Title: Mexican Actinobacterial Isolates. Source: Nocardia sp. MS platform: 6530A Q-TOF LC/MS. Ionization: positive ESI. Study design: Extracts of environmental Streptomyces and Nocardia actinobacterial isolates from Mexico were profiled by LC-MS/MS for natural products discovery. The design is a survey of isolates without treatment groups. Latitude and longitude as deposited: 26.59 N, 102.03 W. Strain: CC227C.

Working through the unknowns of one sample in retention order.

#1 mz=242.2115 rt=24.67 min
55.051 | 33; 67.053 | 74 (C5H7+); 69.070 | 26 (C5H9+); 71.047 | 22; 71.082 | 29; 79.048 | 63; 81.070 | 49 (C6H9+); 83.085 | 49 (C6H11+); 93.069 | 34 (C7H9+); 95.086 | 86 (C7H11+); 97.101 | 21 (C7H13+); 112.078 | 13; 119.080 | 9; 121.108 | 20; 123.116 | 100 (C9H15+); 125.096 | 11 (C8H13O+); 189.165 | 39 (C14H21+); 207.176 | 9 (C14H23O+)
Call: Ion formula probably C14H28NO2+.

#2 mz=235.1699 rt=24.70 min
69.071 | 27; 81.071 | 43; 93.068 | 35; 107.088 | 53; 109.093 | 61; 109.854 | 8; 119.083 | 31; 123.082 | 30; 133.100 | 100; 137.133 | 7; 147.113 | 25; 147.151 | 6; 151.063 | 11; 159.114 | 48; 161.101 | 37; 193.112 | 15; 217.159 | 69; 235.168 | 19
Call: C15H23O2+; most likely C15H22O2 as [M+H]+. No structure assigned. Some main peaks are unassigned, so the spectrum may be mixed.

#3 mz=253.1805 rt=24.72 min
69.068 | 6 (C5H9+); 81.069 | 100 (C6H9+); 83.052 | 19; 93.072 | 27; 95.085 | 30 (C7H11+); 104.884 | 3; 107.087 | 73 (C8H11+); 109.062 | 6; 109.112 | 23; 113.096 | 17 (C7H13O+); 119.086 | 49 (C9H11+); 121.101 | 23 (C9H13+); 127.073 | 23 (C7H11O2+); 133.096 | 16; 137.093 | 6; 159.112 | 21; 161.096 | 10; 199.147 | 27 (C15H19+)
Call: C15H25O3+; most likely C15H24O3 as [M+H]+. No structure assigned.

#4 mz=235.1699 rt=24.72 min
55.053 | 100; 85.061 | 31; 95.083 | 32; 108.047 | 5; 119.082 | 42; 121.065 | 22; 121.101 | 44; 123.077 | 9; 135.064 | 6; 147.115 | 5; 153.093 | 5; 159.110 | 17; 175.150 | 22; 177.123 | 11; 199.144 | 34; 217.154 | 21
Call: The ion is C15H23O2+. Some main peaks are unassigned, so the spectrum may be mixed.

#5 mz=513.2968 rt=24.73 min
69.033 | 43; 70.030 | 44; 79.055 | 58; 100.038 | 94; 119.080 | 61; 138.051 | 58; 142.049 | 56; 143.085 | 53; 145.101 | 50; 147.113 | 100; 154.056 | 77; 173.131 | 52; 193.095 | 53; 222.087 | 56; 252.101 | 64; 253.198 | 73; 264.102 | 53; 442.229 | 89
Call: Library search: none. No formula scored well. Fragments with one fitting formula: 79.055 C6H7+, 70.030 C3H4NO+.

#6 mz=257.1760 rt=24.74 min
55.053 | 2; 57.031 | 28; 62.061 | 4; 67.052 | 19 (C5H7+); 81.070 | 100 (C6H9+); 83.089 | 4; 97.104 | 12; 99.078 | 6; 102.084 | 21; 109.101 | 24 (C8H13+); 110.095 | 9; 110.126 | 2; 123.113 | 21; 124.113 | 11; 125.134 | 12 (C9H17+); 198.113 | 16; 221.162 | 6; 239.182 | 7
Call: [M+H]+ of C14H24O4; best candidate, uncertain: 1,4-Cyclohexanedimethanol diglycidyl ether, C1CC(COCC2CO2)CCC1COCC1CO1.

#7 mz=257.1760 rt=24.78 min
55.055 | 20 (C4H7+); 67.053 | 100 (C5H7+); 69.068 | 20; 71.081 | 22; 81.068 | 71 (C6H9+); 83.050 | 26 (C5H7O+); 83.086 | 57 (C6H11+); 91.058 | 24; 95.085 | 20 (C7H11+); 102.098 | 38; 107.081 | 23; 123.115 | 50; 149.843 | 4; 193.122 | 5 (C12H17O2+); 221.142 | 21
Call: Ion formula probably C14H25O4+. Another ion of the same compound would help confirm this.

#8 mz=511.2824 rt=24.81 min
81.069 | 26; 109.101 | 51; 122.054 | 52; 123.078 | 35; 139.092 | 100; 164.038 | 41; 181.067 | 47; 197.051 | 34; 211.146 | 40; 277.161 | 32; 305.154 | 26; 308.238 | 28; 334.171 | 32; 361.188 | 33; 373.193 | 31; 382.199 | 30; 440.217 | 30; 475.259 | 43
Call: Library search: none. No formula scored well. Mass differences fit 2 H2O to 475.259.

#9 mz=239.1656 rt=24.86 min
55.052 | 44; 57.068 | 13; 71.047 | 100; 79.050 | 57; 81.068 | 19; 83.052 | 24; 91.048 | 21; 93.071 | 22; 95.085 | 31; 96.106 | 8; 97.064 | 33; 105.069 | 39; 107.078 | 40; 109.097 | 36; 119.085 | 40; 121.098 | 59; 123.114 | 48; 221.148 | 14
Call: Ion formula probably C14H23O3+. Some main peaks are unassigned, so the spectrum may be mixed.

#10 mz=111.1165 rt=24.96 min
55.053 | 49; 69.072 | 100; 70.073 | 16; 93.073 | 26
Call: The ion is C8H15+. This scan alone may not settle the call. Some main peaks are unassigned, so the spectrum may be mixed.

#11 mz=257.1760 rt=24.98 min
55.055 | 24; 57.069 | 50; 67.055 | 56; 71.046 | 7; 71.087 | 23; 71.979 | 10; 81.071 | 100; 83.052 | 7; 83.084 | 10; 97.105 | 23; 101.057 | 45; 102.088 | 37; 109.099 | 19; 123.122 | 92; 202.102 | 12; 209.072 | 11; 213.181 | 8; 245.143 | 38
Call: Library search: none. No formula scored well. Fragments with one fitting formula: 83.084 C6H11+, 81.071 C6H9+, 71.087 C5H11+, 67.055 C5H7+, 57.069 C4H9+, 55.055 C4H7+.

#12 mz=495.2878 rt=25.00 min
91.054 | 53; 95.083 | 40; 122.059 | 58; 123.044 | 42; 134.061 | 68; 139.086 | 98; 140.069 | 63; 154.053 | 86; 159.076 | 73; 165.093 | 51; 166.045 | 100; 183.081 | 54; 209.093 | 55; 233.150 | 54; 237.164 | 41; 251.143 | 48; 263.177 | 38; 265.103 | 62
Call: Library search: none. Tentative formulas, best first: C26H43N2O5S+, score 0.14.

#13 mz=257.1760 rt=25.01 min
57.070 | 54 (C4H9+); 58.063 | 52; 67.053 | 26 (C5H7+); 71.051 | 18 (C4H7O+); 71.096 | 15; 81.071 | 100 (C6H9+); 83.081 | 14; 85.106 | 29; 95.086 | 71 (C7H11+); 97.097 | 24; 99.042 | 14; 111.118 | 27 (C8H15+); 123.117 | 82 (C9H15+); 128.105 | 17; 133.106 | 42; 145.096 | 14; 151.102 | 26; 177.156 | 27
Call: Ion formula probably C14H25O4+.

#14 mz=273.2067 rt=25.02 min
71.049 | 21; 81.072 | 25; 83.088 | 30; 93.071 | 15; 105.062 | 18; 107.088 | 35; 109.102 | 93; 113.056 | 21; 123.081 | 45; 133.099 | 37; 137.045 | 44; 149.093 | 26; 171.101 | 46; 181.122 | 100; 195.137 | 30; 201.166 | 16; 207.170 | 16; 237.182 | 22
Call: Ion formula probably C15H29O4+. Some main peaks are unassigned, so the spectrum may be mixed.

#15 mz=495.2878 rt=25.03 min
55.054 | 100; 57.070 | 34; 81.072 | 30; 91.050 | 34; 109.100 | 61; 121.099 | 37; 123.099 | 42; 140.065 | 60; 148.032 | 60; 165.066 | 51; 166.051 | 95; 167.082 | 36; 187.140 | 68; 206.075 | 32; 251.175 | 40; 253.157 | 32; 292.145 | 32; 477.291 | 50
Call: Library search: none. Tentative formulas, best first: C26H43N2O5S+, score 0.08. Fragments with one fitting formula: 57.070 C4H9+, 55.054 C4H7+.

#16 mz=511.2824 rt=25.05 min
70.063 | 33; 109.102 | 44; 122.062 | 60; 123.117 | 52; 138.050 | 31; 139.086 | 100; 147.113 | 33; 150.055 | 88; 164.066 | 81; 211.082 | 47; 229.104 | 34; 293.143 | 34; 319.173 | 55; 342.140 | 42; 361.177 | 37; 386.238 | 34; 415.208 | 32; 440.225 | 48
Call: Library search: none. No formula scored well. Fragments with one fitting formula: 123.117 C9H15+, 109.102 C8H13+, 70.063 C4H8N+. Often a marker: 70.063 (proline immonium); isomers are possible.

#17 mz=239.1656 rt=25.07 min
57.073 | 44; 69.067 | 67; 71.050 | 14 (C4H7O+); 79.054 | 27 (C6H7+); 83.048 | 70 (C5H7O+); 93.069 | 73 (C7H9+); 95.084 | 46 (C7H11+); 97.070 | 54; 107.076 | 18; 111.117 | 100 (C8H15+); 119.085 | 48 (C9H11+); 127.040 | 80 (C6H7O3+); 133.100 | 8 (C10H13+); 149.136 | 27; 163.107 | 26; 165.089 | 12 (C10H13O2+); 195.178 | 38; 221.146 | 31
Call: Ion formula probably C14H23O3+. This scan alone may not settle the call.
Chance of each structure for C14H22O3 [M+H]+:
Saccharomonopyrone C, CCCCCCCc1oc(=O)c(C)c(O)c1C, p=0.09
Appenolide C, CCC(O)CCCCC=CC1=C(C)C(=O)OC1, p=0.03
geranyl acetoacetate, CC(=O)CC(=O)OCC=C(C)CCC=C(C)C, p=0.03
not listed, p=0.85

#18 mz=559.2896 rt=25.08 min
55.056 | 5 (C4H7+); 57.071 | 19 (C4H9+); 67.056 | 5 (C5H7+); 69.070 | 14 (C5H9+); 71.086 | 8 (C5H11+); 81.034 | 4 (C5H5O+); 81.069 | 15 (C6H9+); 83.086 | 10 (C6H11+); 85.098 | 19; 95.085 | 23 (C7H11+); 98.985 | 27 (H4O4P+); 99.112 | 7; 102.057 | 4; 109.028 | 8 (C6H5O2+); 109.103 | 4; 123.114 | 15; 155.008 | 12; 299.257 | 100 (C18H35O3+)
Call: Tentatively the lipid LPI 15:0 (C24H47O12P, [M+H]+).

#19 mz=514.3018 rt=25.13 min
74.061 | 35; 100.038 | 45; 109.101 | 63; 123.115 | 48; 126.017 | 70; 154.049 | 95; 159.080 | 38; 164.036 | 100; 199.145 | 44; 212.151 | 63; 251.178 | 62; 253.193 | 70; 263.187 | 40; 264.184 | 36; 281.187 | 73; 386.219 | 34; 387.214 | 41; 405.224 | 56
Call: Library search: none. No formula scored well. Fragments with one fitting formula: 109.101 C8H13+, 74.061 C3H8NO+.

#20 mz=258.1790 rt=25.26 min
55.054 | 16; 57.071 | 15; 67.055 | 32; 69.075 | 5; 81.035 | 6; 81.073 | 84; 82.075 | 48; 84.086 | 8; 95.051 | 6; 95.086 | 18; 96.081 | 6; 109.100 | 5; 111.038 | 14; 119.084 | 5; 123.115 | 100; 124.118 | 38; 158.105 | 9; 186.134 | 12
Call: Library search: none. No formula scored well. Fragments with one fitting formula: 95.086 C7H11+, 67.055 C5H7+, 57.071 C4H9+, 55.054 C4H7+.

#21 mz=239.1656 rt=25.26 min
57.071 | 40 (C4H9+); 59.047 | 10 (C3H7O+); 67.050 | 18; 69.071 | 83 (C5H9+); 71.049 | 16 (C4H7O+); 72.082 | 5; 81.067 | 29; 83.050 | 12 (C5H7O+); 93.069 | 100 (C7H9+); 97.060 | 51; 97.099 | 28 (C7H13+); 100.114 | 23; 107.086 | 29 (C8H11+); 161.049 | 30; 161.092 | 30; 195.168 | 7; 203.086 | 11; 203.119 | 5
Call: Ion formula probably C14H23O3+.
Chance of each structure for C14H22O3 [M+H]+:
Saccharomonopyrone C, CCCCCCCc1oc(=O)c(C)c(O)c1C, p=0.14
Appenolide C, CCC(O)CCCCC=CC1=C(C)C(=O)OC1, p=0.04
geranyl acetoacetate, CC(=O)CC(=O)OCC=C(C)CCC=C(C)C, p=0.04
not listed, p=0.78

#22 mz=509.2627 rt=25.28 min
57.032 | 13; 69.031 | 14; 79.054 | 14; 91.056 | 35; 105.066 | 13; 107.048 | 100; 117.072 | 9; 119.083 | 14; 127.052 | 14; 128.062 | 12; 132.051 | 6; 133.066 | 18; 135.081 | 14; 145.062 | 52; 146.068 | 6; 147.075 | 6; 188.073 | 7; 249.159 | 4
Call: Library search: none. No formula scored well. Fragments with one fitting formula: 147.075 C5H11N2O3+, 57.032 C3H5O+.

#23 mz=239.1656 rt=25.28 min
55.053 | 62 (C4H7+); 57.067 | 40; 67.050 | 10; 69.072 | 55; 81.034 | 73 (C5H5O+); 83.049 | 50 (C5H7O+); 83.084 | 27 (C6H11+); 91.056 | 9 (C7H7+); 97.060 | 41; 107.084 | 29 (C8H11+); 115.056 | 100 (C9H7+); 133.067 | 13; 147.088 | 6; 157.077 | 29; 165.167 | 6; 178.075 | 14; 193.116 | 26; 221.147 | 29
Call: Ion formula probably C14H23O3+.

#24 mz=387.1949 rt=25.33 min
55.052 | 4; 57.069 | 15 (C4H9+); 71.050 | 11 (C4H7O+); 83.047 | 5 (C5H7O+); 101.056 | 2; 175.015 | 100; 201.033 | 3; 227.047 | 17 (C12H7N2O3+); 228.191 | 4; 231.067 | 3; 238.902 | 3; 275.066 | 11 (C13H11N2O5+); 331.132 | 49; 331.654 | 2; 333.071 | 1; 351.257 | 4; 387.193 | 4 (C21H27N2O5+ precursor)
Call: Ion formula probably C21H27N2O5+. This scan alone may not settle the call.

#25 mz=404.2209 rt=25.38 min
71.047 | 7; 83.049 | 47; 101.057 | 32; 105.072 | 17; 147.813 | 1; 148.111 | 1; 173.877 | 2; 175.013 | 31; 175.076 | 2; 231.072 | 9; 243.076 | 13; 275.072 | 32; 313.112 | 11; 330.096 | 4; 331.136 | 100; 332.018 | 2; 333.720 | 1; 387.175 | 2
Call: Ion formula probably C21H30N3O5+. This scan alone may not settle the call. Some main peaks are unassigned, so the spectrum may be mixed.
